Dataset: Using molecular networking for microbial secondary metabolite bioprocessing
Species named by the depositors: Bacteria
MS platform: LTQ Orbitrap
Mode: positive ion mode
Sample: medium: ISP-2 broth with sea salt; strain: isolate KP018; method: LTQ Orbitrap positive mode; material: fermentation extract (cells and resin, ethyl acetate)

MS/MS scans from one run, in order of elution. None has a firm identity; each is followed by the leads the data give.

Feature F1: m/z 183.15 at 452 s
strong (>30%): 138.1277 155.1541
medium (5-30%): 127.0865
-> Small ions: 155.1541 C9H19N2+, 138.1277 C9H16N+, 127.0865 C6H11N2O+.

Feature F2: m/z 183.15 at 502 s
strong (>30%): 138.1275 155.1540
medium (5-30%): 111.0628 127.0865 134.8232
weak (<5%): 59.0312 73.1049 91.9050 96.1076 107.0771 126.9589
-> Small ions: 155.1540 C9H19N2+, 138.1275 C9H16N+, 127.0865 C6H11N2O+.

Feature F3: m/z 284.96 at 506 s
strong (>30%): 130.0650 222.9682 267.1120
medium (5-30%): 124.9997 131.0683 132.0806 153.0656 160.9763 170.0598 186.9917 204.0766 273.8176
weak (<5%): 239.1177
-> Unassigned.

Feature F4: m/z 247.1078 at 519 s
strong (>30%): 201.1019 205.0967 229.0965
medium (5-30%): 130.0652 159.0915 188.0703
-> Small ions: 159.0915 C10H11N2+, 130.0652 C9H8N+.

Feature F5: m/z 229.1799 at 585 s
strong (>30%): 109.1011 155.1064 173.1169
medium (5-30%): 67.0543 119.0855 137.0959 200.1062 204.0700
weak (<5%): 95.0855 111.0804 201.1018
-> Small ions: 173.1169 C9H17O3+, 155.1064 C9H15O2+, 109.1011 C8H13+, 67.0543 C5H7+.

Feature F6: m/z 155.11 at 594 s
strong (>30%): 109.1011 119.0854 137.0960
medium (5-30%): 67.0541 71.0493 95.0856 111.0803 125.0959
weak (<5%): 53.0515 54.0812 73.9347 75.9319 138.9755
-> Unassigned.

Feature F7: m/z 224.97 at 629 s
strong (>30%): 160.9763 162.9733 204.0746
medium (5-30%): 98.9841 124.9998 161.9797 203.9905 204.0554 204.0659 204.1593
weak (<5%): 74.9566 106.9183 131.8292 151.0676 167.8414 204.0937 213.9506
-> Likely inorganic or metal-containing ion.

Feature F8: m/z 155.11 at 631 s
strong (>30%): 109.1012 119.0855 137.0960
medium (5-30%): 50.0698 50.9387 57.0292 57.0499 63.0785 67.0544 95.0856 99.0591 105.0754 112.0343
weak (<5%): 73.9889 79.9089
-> Not annotated.

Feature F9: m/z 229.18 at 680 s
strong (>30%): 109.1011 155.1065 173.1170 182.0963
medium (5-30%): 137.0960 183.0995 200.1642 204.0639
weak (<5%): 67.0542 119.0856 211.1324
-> Small ions: 173.1170 C9H17O3+, 155.1065 C9H15O2+, 109.1011 C8H13+.

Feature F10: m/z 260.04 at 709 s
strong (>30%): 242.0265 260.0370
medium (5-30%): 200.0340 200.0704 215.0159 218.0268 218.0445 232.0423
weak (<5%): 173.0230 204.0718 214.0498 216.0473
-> Reads as calcium adduct ion (CaC12H14NOS+).

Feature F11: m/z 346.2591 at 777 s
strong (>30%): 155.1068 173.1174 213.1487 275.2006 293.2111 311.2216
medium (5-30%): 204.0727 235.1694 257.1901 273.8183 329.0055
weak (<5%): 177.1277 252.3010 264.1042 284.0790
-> Small ions: 173.1174 C9H17O3+, 155.1068 C9H15O2+.

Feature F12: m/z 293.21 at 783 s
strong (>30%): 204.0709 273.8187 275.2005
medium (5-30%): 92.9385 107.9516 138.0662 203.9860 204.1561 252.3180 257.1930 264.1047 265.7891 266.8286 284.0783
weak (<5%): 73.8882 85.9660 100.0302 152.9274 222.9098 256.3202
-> Small ions: 138.0662 C6H8N3O+.

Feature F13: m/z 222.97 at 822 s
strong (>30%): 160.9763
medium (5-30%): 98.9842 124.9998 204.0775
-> Reads as calcium adduct ion (CaC8H6NO2Cl+).

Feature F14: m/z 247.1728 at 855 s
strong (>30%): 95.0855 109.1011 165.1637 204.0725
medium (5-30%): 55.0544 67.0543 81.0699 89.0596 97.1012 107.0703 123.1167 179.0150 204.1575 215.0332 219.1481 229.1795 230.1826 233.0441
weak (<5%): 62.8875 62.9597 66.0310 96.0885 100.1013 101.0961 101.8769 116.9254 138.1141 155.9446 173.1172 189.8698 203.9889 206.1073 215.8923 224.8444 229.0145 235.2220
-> Small ions: 97.1012 C7H13+, 89.0596 C4H9O2+, 55.0544 C4H7+.

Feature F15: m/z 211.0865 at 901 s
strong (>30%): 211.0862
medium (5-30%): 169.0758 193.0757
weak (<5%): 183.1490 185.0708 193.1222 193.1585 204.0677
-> Unassigned.

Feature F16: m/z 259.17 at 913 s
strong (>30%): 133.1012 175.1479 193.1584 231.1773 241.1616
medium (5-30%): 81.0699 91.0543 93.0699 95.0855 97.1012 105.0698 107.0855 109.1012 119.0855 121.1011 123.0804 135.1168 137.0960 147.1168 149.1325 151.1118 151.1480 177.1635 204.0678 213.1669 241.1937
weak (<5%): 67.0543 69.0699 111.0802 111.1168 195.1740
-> Small ions: 151.1480 C11H19+, 151.1118 C10H15O+, 149.1325 C11H17+, 147.1168 C11H15+, 137.0960 C9H13O+, 135.1168 C10H15+, 133.1012 C10H13+, 123.0804 C8H11O+, 121.1011 C9H13+, 119.0855 C9H11+, 109.1012 C8H13+, 107.0855 C8H11+, 105.0698 C8H9+, 97.1012 C7H13+, 95.0855 C7H11+, 93.0699 C7H9+, 91.0543 C7H7+, 81.0699 C6H9+.
